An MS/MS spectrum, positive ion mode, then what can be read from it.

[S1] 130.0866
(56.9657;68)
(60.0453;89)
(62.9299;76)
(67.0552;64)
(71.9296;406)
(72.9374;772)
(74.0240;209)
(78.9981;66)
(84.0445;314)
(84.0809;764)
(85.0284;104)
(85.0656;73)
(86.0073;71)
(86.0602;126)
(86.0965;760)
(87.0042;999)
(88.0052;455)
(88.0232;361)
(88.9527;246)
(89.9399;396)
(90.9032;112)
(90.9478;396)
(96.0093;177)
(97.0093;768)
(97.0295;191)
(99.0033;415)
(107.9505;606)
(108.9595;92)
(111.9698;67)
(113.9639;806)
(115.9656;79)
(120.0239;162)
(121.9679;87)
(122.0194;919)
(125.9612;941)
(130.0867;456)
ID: Likely formula C6H11NO2 ([M+H]+, ion C6H12NO2+). Much of the strong signal is not assigned to this ion. It comes off at 55 s.

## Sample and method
Mass spectrometer: Q-Exactive
Sample metadata: method: C18 reversed-phase, positive mode, Q-Exactive; run type: blank
Title: Mouse Blood Metabolites
MassIVE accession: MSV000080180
